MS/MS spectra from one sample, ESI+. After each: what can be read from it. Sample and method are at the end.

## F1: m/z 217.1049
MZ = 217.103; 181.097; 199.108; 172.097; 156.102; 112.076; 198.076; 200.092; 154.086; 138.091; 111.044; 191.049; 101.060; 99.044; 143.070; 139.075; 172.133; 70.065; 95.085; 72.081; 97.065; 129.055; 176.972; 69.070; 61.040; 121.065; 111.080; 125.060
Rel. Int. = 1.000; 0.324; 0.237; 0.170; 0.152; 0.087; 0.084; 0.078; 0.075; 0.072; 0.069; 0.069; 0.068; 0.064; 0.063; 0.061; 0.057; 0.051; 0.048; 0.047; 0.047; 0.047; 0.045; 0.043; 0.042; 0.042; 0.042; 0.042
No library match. No formula scored well. By mass alone: 172.097 C8H14NO3+, 138.091 C8H12NO+, 112.076 C6H10NO+. It comes off at 46 s.

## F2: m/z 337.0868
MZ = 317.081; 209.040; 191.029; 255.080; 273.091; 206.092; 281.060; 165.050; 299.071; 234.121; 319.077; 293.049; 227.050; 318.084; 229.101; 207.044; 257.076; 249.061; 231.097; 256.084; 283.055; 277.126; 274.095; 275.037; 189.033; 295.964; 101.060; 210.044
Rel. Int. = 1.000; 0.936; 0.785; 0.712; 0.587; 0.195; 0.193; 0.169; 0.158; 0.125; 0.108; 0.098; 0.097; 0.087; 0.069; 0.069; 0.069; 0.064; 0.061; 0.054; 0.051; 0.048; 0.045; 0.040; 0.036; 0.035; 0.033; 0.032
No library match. Candidate ion formulas, none certain: C20H14FO4+ 0.27. Neutral losses: H2O to 319.077, HF to 317.081, C6H10O4 to 191.029. It comes off at 45 s.

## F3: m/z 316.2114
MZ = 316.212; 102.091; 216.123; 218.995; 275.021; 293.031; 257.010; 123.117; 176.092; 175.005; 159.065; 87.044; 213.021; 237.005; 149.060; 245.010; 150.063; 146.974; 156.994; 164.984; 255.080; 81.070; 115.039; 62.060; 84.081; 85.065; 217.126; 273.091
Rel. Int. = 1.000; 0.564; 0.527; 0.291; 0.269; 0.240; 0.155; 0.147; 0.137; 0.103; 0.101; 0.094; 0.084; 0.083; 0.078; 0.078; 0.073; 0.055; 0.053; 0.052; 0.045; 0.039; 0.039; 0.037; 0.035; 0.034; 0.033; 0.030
Fragment formulas: 216.123 C10H18NO4+, 176.092 C7H14NO4+, 159.065 C7H11O4+, 123.117 C9H15+, 102.091 C5H12NO+, 87.044 C4H7O2+. C16H30NO5+; most likely C16H29NO5 as [M+H]+. No structure assigned. (p = 0.79). It comes off at 50 s.
Candidates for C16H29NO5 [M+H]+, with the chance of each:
  COC(=O)CCC(=O)OCCN1C(C)(C)CC(O)CC1(C)C (0.21)
  C=C(CC(=O)OC)OOCCN1C(C)(C)CC(O)CC1(C)C (0.14)
  not listed (0.65)

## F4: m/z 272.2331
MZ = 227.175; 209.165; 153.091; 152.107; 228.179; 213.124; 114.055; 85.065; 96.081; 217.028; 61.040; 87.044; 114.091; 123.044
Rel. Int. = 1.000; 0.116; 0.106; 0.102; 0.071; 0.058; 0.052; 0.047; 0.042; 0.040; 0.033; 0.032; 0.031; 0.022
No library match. Candidate ion formulas, none certain: C14H30N3O2+ 0.14. Neutral losses: C2H7N to 227.175. By mass alone: 114.055 C5H8NO2+. It comes off at 52 s.

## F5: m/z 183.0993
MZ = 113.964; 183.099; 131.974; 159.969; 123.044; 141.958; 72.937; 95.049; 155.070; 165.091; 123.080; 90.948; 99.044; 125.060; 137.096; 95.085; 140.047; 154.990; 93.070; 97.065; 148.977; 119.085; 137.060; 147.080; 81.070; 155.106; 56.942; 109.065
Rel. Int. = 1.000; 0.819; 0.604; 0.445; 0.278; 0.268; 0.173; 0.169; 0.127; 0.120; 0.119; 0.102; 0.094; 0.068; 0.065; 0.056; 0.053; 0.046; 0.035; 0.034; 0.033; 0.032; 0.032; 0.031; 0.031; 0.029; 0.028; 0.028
Tentative composition C6H11N6O+. A better scan would help confirm this. Much of the strong signal is not assigned to this ion. It comes off at 47 s.

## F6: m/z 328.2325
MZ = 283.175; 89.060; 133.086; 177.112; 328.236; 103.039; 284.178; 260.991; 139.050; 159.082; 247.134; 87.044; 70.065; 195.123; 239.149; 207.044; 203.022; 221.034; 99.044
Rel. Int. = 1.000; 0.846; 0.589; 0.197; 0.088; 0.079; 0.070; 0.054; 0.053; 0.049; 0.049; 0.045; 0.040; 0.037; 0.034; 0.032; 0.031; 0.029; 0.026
Fragments: 283.175 C12H27O7+, 133.086 C6H13O3+, 89.060 C4H9O2+. Tentatively CCOCCOCCOCCOCCOCCOCCO (C14H30O7, [M+NH4]+). Likely class: Organooxygen compounds. (p = 0.61). It comes off at 47 s.
Candidates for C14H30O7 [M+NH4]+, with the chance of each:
  CCOCCOCCOCCOCCOCCOCCO (0.61)
  not listed (0.39)

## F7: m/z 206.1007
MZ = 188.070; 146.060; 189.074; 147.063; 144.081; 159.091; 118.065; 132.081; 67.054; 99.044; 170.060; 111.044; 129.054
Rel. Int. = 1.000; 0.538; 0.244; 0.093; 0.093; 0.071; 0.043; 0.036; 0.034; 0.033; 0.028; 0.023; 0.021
[M+H]+ of C11H12N2O2, probably Tryptophan, NC(Cc1c[nH]c2ccccc12)C(=O)O. Likely class: Indoles and derivatives. What was isolated is the M+1 isotope of that ion. (p = 0.72). It comes off at 52 s.

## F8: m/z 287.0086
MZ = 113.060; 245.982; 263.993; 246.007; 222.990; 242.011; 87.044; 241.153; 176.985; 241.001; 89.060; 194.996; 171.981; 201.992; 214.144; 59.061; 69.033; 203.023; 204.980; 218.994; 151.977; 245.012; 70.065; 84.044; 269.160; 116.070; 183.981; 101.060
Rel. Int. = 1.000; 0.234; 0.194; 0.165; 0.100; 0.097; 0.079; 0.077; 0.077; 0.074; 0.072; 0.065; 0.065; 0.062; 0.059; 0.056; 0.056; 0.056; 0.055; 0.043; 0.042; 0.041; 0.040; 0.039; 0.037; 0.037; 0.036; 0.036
Likely iron adduct ion: FeC6H16N2O5Cl+. (p = 0.78). It comes off at 44 s.

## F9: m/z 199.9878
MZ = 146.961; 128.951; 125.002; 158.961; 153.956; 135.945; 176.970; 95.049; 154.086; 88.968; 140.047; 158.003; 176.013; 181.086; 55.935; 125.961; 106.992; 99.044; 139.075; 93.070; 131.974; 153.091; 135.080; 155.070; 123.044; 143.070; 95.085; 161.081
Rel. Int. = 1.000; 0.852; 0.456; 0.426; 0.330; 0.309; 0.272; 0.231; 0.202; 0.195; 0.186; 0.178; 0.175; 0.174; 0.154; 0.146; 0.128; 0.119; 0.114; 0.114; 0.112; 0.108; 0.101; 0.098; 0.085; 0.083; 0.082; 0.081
Likely iron adduct ion: FeC5H8N2O3+. (p = 0.95). It comes off at 50 s.

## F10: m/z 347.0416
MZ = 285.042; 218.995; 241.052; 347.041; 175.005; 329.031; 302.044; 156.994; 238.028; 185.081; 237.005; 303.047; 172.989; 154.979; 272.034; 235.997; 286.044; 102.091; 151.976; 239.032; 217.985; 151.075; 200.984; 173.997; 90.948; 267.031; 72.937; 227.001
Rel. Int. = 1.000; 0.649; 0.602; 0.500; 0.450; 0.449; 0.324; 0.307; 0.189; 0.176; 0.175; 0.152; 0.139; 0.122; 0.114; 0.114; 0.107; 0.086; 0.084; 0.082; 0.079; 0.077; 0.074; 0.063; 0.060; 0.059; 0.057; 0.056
Likely metal adduct ion. (p = 0.59). It comes off at 45 s.

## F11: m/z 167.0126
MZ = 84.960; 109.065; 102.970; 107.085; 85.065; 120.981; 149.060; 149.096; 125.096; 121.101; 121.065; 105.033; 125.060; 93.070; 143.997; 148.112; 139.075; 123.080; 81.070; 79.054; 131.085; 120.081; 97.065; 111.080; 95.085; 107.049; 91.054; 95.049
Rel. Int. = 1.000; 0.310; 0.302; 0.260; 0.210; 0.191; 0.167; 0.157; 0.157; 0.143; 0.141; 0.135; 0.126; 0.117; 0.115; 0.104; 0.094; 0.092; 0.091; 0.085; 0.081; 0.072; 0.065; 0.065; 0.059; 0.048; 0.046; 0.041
Likely inorganic or metal-containing ion. A better scan would help confirm this. (p = 0.78). It comes off at 53 s.

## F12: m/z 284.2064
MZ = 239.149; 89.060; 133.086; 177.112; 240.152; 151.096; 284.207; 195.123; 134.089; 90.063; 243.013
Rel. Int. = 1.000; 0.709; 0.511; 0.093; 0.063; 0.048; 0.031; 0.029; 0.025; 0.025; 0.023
Tentatively 3,6,9,12,15-Pentaoxaheptadecan-1-ol, CCOCCOCCOCCOCCOCCO (C12H26O6, [M+NH4]+). (p = 0.55). It comes off at 50 s.
Candidates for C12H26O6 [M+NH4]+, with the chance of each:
  3,6,9,12,15-Pentaoxaheptadecan-1-ol, CCOCCOCCOCCOCCOCCO (0.55)
  not listed (0.45)

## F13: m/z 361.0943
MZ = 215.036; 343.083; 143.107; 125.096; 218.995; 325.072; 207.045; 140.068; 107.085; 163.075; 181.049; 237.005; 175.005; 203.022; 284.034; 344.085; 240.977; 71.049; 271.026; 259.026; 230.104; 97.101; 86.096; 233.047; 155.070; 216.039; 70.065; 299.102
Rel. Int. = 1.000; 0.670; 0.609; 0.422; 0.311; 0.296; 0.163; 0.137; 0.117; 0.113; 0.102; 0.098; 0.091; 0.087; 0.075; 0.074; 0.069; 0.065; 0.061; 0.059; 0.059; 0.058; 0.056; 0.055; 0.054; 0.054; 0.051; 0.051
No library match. Candidate ion formulas, none certain: C18H18ClN2O4+ 0.24; C17H18N2O5P+ 0.12. Neutral losses: H2O to 343.083, 2 H2O to 325.072, C6H10O4 to 215.036. By mass alone: 143.107 C8H15O2+, 125.096 C8H13O+, 107.085 C8H11+. It comes off at 48 s.

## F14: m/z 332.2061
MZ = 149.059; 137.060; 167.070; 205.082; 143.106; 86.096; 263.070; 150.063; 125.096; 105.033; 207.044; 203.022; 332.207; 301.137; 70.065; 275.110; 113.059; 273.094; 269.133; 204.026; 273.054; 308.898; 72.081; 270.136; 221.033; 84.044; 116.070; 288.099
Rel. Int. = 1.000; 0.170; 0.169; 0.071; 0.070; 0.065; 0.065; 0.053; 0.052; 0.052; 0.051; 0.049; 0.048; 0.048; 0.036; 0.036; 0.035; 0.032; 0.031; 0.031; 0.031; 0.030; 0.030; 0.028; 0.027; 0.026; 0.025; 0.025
C16H30NO6+; most likely C16H26O6 as [M+NH4]+. No structure assigned. A better scan would help confirm this. (p = 0.72). It comes off at 49 s.

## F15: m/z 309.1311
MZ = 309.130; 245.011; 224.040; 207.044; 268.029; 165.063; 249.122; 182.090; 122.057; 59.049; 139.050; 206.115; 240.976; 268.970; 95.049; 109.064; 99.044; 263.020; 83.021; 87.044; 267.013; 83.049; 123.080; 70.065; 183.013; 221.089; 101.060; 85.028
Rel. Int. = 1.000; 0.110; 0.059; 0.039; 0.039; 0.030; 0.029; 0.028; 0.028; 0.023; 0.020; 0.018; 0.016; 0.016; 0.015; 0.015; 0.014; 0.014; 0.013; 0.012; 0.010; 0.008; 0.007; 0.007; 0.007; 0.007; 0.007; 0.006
Tentative composition C14H22NaO6+. This ion alone may not settle the call. It comes off at 47 s.

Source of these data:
Source given for the study: built environment
Mass spectrometer: Q Exactive
This injection: setting: research building; surface location: door_handle_lab; extract: 50% ethanol; method: C18 positive ESI Q Exactive Plus; material: metal surface swab
Study: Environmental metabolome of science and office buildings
Keywords: built environment
MassIVE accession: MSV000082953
